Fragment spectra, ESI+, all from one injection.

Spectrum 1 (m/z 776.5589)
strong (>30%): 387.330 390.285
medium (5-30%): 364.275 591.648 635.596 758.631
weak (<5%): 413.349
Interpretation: Ion formula C45H79NO7P+; adduct and structure open. A better scan would help confirm this. RT 3439 s.

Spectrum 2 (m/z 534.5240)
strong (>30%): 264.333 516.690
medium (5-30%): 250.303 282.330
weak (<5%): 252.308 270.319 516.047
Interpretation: Ion formula C35H68NO2+; adduct and structure open. A better scan would help confirm this. Much of the strong signal is not assigned to this ion. RT 3446 s.

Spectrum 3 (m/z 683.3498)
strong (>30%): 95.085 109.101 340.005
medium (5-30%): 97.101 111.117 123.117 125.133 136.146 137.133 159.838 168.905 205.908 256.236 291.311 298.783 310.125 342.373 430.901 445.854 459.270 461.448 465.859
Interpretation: Small ions: 137.133 C10H17+, 125.133 C9H17+, 123.117 C9H15+, 111.117 C8H15+, 109.101 C8H13+, 97.101 C7H13+, 95.085 C7H11+. Formula: undetermined. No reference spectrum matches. RT 3476 s.

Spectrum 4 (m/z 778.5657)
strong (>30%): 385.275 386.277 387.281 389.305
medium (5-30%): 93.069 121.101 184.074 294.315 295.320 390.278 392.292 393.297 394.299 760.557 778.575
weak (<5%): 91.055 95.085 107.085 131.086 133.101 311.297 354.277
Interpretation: Small ions: 121.101 C9H13+, 93.069 C7H9+. Formula: undetermined. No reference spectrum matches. RT 3480 s.

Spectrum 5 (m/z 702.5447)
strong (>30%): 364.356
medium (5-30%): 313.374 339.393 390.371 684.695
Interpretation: Ion formula C39H77NO7P+; adduct and structure open. A better scan would help confirm this. RT 3489 s.

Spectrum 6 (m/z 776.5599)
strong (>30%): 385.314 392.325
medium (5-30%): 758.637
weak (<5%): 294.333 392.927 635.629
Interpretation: Ion formula C45H79NO7P+; adduct and structure open. A better scan would help confirm this. RT 3498 s.

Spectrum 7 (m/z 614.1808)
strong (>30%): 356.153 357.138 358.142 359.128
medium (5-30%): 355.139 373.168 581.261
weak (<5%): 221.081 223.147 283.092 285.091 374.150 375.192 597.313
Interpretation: Ranked ion formulas (unconfirmed): C29H32N3O10S+ (score 0.09, explains 89%). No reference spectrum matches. RT 3513 s.

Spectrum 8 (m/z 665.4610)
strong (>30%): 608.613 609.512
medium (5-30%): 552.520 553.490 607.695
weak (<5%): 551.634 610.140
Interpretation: Ion formula probably C42H64O4P+. The selected precursor is its M+2 isotope peak. RT 3515 s.

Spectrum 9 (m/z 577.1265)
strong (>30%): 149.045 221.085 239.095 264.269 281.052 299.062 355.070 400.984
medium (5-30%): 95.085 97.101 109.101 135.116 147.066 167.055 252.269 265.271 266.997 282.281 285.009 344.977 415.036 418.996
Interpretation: Small ions: 135.116 C10H15+, 109.101 C8H13+, 97.101 C7H13+, 95.085 C7H11+. Formula: undetermined. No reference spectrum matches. RT 3516 s.

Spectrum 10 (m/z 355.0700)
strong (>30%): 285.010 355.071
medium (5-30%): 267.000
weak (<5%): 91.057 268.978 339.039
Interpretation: Reads as siloxane background ion. Confidence 0.95. RT 3517 s.

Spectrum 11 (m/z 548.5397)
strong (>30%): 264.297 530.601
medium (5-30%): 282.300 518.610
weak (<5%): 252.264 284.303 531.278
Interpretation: Ion formula C36H70NO2+; adduct and structure open. A better scan would help confirm this. Much of the strong signal is not assigned to this ion. RT 3524 s.

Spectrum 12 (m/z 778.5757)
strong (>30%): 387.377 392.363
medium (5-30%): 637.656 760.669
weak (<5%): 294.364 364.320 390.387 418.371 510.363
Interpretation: Ion formula probably C45H81NO7P+. RT 3538 s.

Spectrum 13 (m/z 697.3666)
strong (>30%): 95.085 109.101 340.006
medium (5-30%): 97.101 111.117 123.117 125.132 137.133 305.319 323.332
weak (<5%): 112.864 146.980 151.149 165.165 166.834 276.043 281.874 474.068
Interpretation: Small ions: 137.133 C10H17+, 125.132 C9H17+, 123.117 C9H15+, 111.117 C8H15+, 109.101 C8H13+, 97.101 C7H13+, 95.085 C7H11+. Formula: undetermined. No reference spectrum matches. RT 3548 s.

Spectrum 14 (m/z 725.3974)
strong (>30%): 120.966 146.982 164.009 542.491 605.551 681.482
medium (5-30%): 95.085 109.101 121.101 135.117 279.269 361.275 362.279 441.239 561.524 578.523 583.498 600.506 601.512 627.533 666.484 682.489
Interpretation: Small ions: 135.117 C10H15+, 121.101 C9H13+, 109.101 C8H13+. Formula: undetermined. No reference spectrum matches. RT 3556 s.

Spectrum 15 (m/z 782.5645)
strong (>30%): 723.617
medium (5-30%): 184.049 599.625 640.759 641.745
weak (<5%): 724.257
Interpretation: Ion formula probably C42H82NNaO8P+. A better scan would help confirm this. Much of the strong signal is not assigned to this ion. RT 3565 s.

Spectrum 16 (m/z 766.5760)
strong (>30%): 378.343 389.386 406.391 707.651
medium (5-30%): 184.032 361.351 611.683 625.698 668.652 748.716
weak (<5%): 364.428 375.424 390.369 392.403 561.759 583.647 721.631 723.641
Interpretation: Ion formula probably C44H81NO7P+. Much of the strong signal is not assigned to this ion. RT 3588 s.

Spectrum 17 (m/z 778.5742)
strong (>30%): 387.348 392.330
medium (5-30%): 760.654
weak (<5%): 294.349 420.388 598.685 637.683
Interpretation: Ion formula C45H81NO7P+; adduct and structure open. Class: Glycerophospholipids. A better scan would help confirm this. Confidence 0.98. RT 3598 s.
Peak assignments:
- 392.330 C21H47NO3P+
- 387.348 C23H47O4+

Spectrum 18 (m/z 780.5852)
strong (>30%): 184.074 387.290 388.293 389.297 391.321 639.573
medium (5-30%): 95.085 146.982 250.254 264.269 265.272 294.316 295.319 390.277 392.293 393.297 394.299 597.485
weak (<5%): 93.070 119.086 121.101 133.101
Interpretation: Ion formula probably C45H81NO7P+. The selected precursor is its M+2 isotope peak. Confidence 0.61. RT 3602 s.

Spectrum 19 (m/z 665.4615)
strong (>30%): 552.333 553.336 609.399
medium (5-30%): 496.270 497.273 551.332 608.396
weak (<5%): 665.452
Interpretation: Ion formula probably C42H64O4P+. The selected precursor is its M+2 isotope peak. RT 3608 s.

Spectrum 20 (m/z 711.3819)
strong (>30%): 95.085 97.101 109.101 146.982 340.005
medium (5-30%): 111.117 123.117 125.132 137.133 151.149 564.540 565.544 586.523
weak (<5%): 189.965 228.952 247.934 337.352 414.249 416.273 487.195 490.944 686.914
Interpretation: Small ions: 137.133 C10H17+, 125.132 C9H17+, 123.117 C9H15+, 111.117 C8H15+, 109.101 C8H13+, 97.101 C7H13+, 95.085 C7H11+. Formula: undetermined. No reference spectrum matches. RT 3652 s.

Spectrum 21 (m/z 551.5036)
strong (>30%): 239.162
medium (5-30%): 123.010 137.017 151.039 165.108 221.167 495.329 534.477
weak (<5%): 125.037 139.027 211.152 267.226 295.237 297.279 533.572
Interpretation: Ion formula C35H67O4+; adduct and structure open. A better scan would help confirm this. RT 3661 s.

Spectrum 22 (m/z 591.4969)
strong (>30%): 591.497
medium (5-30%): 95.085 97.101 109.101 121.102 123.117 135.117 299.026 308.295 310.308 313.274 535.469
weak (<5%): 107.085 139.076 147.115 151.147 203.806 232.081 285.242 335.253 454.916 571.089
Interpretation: Ion formula probably C35H68NaO5+. RT 3668 s.
Peak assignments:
- 591.497 precursor
- 535.469 C32H64NaO4+ (loss of C3H4O)
- 313.274 C19H37O3+
- 285.242 C17H33O3+
- 139.076 C8H11O2+
- 135.117 C10H15+
- 123.117 C9H15+
- 121.102 C9H13+
- 109.101 C8H13+
- 107.085 C8H11+
- 97.101 C7H13+
- 95.085 C7H11+

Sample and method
Organism: Homo sapiens
Instrument: LTQ Orbitrap Velos
Material: primary lung fibroblasts
Treatment: mock infection (no virus)
Time: 24 h
Method: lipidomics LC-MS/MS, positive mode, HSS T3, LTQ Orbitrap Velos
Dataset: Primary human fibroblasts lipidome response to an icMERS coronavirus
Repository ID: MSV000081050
